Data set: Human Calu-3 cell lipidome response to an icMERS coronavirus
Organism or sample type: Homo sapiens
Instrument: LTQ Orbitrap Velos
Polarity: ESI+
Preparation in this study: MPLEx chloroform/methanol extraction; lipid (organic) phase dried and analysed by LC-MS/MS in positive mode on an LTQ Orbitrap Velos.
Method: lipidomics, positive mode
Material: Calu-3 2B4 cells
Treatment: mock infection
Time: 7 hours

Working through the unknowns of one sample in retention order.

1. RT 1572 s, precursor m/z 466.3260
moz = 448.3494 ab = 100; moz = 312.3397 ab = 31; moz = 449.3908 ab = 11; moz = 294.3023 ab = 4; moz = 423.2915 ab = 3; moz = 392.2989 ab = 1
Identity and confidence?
The ion is C23H49NO6P+. A better scan would help confirm this. Some main peaks are unassigned, so the spectrum may be mixed.

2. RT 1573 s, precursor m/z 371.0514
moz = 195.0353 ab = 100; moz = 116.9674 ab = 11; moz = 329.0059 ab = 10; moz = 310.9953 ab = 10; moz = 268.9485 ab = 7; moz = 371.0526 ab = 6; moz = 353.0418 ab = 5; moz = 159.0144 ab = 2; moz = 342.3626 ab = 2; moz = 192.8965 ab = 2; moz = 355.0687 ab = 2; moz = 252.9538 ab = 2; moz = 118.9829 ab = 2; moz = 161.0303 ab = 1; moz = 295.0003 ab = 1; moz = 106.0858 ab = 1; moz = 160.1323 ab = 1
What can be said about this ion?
Reads as metal adduct ion. A better scan would help confirm this. Confidence 0.76.

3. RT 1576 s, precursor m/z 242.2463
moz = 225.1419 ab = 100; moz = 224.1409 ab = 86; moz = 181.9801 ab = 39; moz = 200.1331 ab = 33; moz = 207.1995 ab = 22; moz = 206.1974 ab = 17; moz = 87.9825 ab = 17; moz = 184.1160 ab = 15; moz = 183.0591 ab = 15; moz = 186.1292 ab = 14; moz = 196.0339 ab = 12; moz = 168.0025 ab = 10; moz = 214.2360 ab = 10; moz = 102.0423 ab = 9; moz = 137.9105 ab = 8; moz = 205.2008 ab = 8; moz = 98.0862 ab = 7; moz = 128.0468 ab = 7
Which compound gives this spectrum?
Ion formula probably C15H32NO+. A better scan would help confirm this. Some main peaks are unassigned, so the spectrum may be mixed.

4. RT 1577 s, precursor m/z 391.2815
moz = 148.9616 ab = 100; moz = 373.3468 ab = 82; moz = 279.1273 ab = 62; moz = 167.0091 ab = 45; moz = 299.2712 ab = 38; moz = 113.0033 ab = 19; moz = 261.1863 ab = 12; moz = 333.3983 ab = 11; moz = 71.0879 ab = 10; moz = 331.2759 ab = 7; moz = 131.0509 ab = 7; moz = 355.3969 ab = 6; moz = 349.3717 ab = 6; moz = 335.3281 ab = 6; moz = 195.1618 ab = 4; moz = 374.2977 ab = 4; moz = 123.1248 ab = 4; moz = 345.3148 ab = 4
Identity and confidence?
Ion formula probably C24H39O4+. Some main peaks are unassigned, so the spectrum may be mixed.

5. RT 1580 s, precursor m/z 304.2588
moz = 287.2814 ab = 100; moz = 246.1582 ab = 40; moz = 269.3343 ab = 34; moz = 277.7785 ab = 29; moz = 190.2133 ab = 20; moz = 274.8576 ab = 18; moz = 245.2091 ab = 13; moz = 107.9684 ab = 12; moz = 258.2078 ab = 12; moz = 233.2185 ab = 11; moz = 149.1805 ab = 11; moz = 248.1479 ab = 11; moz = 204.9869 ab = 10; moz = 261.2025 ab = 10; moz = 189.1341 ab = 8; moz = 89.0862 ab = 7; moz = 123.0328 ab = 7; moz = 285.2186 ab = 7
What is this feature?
The ion is C18H35NNaO+. This ion alone may not settle the call.

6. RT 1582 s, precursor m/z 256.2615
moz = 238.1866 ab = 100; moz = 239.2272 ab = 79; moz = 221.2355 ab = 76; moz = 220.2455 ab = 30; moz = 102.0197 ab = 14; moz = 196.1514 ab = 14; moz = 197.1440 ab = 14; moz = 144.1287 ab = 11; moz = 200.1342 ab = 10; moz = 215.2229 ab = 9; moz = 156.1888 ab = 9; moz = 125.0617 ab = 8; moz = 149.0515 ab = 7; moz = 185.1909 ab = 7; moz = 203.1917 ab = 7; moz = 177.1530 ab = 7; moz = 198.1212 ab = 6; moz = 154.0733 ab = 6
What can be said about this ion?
Ion formula probably C16H34NO+. Some main peaks are unassigned, so the spectrum may be mixed.

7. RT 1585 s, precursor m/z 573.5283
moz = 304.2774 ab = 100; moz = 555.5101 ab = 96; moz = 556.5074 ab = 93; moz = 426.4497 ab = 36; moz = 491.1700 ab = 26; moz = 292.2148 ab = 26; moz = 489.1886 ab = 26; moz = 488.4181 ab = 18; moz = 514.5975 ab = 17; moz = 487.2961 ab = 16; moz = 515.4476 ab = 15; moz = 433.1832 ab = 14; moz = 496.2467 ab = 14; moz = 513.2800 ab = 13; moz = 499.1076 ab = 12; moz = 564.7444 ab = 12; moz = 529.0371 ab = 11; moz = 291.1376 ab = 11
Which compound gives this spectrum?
Ion formula probably C35H70N2NaO2+. This ion alone may not settle the call.

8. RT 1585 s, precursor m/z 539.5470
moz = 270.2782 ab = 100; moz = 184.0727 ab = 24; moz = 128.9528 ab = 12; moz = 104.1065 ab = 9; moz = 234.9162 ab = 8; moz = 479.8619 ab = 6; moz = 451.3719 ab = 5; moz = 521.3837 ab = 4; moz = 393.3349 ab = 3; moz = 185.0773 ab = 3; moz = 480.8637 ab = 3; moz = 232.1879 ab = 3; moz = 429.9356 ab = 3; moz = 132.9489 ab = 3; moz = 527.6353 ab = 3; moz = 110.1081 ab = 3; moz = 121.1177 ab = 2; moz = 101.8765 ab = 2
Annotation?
Ion formula probably C34H71N2O2+. Confidence 0.73.
Annotated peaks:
- 104.1065 C5H14NO+
- 270.2782 C17H36NO+

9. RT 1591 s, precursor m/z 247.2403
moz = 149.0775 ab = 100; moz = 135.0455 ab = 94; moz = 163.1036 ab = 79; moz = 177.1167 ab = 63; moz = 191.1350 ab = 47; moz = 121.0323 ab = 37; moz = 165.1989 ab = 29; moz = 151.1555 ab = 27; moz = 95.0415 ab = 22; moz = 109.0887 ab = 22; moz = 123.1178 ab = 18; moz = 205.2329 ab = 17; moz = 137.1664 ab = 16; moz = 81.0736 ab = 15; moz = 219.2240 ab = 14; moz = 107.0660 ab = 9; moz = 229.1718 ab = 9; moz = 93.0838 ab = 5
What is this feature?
The ion is C18H31+. A better scan would help confirm this. Some main peaks are unassigned, so the spectrum may be mixed.

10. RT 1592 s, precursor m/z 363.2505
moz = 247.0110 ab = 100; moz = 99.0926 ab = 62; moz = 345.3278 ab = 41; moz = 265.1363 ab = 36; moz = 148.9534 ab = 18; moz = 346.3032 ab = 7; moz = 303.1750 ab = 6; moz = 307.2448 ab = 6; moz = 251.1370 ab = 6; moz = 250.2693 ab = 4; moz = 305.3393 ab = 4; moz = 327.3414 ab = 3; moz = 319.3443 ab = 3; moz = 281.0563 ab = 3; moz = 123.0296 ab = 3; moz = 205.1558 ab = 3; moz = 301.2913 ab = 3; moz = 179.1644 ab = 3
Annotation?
The ion is C22H35O4+. A better scan would help confirm this. Some main peaks are unassigned, so the spectrum may be mixed.

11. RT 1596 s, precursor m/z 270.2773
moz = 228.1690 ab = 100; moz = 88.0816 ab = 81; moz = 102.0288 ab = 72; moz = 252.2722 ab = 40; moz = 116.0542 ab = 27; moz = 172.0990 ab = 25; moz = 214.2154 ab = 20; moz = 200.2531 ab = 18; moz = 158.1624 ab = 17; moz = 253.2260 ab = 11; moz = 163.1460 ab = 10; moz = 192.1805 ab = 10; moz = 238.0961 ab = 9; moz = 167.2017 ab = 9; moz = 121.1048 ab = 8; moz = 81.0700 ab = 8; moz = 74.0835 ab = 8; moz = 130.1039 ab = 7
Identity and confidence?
Ion formula probably C17H36NO+.

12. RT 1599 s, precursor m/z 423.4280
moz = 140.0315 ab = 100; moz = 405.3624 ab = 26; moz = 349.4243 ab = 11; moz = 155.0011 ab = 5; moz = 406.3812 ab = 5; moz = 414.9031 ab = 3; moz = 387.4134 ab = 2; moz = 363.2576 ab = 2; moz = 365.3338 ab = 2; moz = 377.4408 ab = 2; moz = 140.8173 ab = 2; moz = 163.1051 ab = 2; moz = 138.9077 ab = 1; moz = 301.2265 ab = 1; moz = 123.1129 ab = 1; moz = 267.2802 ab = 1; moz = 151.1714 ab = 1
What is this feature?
Ion formula probably C27H55N2O+. A better scan would help confirm this. Some main peaks are unassigned, so the spectrum may be mixed.

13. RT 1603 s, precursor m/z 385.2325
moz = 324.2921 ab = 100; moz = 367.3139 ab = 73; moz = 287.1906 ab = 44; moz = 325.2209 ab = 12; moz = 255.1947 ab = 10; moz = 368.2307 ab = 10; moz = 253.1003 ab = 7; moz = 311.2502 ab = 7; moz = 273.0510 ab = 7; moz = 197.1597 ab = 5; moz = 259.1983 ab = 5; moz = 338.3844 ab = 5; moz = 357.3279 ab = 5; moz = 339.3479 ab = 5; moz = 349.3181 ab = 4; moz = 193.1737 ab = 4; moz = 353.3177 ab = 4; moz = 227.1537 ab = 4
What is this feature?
The ion is C22H34NaO4+. A better scan would help confirm this.

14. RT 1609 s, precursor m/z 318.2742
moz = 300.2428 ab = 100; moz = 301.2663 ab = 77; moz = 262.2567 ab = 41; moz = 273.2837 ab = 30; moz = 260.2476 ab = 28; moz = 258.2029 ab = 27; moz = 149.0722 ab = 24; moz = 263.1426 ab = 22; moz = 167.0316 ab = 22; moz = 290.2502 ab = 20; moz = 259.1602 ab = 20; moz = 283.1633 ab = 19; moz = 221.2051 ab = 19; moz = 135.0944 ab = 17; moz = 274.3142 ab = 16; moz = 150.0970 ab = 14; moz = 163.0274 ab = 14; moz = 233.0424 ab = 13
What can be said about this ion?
The ion is C19H37NNaO+. This ion alone may not settle the call. Some main peaks are unassigned, so the spectrum may be mixed.

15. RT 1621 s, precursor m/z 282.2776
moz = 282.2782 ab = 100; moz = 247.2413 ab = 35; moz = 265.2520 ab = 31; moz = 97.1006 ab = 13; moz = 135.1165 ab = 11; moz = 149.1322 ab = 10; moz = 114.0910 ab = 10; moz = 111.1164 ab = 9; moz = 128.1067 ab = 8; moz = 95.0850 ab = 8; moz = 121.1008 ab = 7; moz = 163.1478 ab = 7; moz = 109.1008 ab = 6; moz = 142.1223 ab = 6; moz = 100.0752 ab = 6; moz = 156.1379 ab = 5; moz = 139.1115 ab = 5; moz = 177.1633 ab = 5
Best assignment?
Tentatively the lipid FA 18:1 amide (C18H35NO, [M+H]+). Confidence 0.61.
Annotated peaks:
- 95.0850 C7H11+
- 97.1006 C7H13+
- 100.0752 C5H10NO+
- 109.1008 C8H13+
- 111.1164 C8H15+
- 114.0910 C6H12NO+
- 121.1008 C9H13+
- 128.1067 C7H14NO+
- 135.1165 C10H15+
- 139.1115 C9H15O+
- 142.1223 C8H16NO+
- 149.1322 C11H17+
- 156.1379 C9H18NO+
- 247.2413 C18H31+
- 265.2520 C18H33O+
- 282.2782 C18H36NO+ (precursor)

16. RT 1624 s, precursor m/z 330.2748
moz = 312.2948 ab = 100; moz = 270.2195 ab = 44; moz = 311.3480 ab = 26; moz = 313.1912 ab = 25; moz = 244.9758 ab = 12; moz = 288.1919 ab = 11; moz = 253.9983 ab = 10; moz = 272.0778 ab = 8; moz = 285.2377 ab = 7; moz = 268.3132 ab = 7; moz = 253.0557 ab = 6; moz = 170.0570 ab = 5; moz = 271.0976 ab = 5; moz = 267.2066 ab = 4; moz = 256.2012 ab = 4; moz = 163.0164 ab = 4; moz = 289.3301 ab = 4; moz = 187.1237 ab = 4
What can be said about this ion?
The ion is C20H37NNaO+. This ion alone may not settle the call.

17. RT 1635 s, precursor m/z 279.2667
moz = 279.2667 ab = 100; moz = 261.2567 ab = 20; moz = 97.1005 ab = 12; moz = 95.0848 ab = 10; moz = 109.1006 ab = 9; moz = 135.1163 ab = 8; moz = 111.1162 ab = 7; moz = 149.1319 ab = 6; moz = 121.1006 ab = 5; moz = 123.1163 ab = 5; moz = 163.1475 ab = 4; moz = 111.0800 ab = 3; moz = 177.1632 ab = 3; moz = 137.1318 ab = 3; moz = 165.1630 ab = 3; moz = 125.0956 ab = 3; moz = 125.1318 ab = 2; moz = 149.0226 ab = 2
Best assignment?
Tentatively the lipid FA 19:1 (C19H36O2, [M+H-H2O]+). Confidence 0.52.
Annotated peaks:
- 95.0848 C7H11+
- 97.1005 C7H13+
- 109.1006 C8H13+
- 111.0800 C7H11O+
- 111.1162 C8H15+
- 121.1006 C9H13+
- 123.1163 C9H15+
- 125.0956 C8H13O+
- 125.1318 C9H17+
- 135.1163 C10H15+
- 137.1318 C10H17+
- 149.1319 C11H17+
- 163.1475 C12H19+
- 165.1630 C12H21+
- 177.1632 C13H21+
- 261.2567 C19H33+
- 279.2667 C19H35O+ (precursor)

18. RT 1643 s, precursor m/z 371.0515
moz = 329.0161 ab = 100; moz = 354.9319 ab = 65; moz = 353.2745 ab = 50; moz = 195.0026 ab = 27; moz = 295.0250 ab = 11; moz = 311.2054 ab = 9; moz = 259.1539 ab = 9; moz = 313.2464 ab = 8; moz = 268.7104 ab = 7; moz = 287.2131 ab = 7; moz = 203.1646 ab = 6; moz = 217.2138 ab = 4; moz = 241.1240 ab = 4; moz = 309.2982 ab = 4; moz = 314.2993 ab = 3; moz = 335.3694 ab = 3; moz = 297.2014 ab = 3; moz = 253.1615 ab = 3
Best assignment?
Reads as metal adduct ion. A better scan would help confirm this. Confidence 0.76.

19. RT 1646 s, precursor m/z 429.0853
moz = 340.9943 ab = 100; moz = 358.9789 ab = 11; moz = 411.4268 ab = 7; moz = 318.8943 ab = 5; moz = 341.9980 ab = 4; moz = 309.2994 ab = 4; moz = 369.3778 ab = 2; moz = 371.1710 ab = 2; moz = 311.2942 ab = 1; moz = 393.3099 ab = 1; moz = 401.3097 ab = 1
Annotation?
Reads as siloxane background ion. A better scan would help confirm this. Confidence 0.93.

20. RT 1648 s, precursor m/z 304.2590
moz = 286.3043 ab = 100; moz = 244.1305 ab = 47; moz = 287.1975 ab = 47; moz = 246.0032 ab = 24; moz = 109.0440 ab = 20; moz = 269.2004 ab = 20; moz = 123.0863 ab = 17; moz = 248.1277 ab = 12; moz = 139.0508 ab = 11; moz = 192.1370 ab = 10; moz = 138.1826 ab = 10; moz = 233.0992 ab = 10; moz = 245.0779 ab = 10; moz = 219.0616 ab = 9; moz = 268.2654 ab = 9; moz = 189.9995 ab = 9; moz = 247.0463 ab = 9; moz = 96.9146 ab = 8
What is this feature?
The ion is C18H35NNaO+. This ion alone may not settle the call. Some main peaks are unassigned, so the spectrum may be mixed.

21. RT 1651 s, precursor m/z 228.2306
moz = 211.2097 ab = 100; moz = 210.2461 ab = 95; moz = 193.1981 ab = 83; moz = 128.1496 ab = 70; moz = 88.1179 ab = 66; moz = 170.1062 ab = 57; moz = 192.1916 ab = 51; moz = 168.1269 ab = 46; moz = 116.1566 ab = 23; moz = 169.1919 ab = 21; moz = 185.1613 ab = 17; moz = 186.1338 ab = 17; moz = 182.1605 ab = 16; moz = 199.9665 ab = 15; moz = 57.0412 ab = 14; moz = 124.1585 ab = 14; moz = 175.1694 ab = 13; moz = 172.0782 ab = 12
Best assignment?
Ion formula probably C14H30NO+. Some main peaks are unassigned, so the spectrum may be mixed.

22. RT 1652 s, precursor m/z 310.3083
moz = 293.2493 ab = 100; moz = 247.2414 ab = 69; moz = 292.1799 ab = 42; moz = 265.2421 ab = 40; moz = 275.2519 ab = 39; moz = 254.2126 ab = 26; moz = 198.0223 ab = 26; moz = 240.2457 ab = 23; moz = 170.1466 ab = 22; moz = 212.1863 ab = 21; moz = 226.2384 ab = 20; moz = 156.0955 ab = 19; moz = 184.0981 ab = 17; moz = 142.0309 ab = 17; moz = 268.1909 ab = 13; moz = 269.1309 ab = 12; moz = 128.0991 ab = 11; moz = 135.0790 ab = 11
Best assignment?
Ion formula probably C20H40NO+. Some main peaks are unassigned, so the spectrum may be mixed.

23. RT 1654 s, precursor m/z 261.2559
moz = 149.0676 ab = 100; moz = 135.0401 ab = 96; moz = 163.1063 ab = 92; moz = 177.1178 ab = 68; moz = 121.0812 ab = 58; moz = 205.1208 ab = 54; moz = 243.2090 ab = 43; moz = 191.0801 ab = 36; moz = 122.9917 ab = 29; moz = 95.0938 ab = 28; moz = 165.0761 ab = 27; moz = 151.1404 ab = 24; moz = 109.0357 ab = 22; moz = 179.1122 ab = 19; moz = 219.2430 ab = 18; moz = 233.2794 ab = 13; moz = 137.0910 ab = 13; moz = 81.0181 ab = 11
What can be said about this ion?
The ion is C19H33+. A better scan would help confirm this. Some main peaks are unassigned, so the spectrum may be mixed.

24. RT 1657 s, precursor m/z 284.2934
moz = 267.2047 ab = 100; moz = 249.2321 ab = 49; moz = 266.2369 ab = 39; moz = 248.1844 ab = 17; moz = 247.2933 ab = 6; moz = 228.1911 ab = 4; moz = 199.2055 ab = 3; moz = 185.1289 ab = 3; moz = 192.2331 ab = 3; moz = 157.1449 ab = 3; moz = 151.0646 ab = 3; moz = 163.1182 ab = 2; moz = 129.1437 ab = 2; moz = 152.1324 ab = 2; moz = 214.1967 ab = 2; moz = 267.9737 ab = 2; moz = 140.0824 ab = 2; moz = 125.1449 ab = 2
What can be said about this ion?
Ion formula probably C18H38NO+. Some main peaks are unassigned, so the spectrum may be mixed.

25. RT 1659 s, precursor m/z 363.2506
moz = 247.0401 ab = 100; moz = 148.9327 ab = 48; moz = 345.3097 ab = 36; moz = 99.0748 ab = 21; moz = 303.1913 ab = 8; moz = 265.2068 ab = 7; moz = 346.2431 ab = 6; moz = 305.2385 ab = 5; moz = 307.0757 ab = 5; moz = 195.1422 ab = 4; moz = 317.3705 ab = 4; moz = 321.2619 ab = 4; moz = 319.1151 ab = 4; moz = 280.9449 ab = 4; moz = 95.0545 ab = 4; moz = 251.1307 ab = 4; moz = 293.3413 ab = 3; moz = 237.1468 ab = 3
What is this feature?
The ion is C22H35O4+. A better scan would help confirm this. Some main peaks are unassigned, so the spectrum may be mixed.
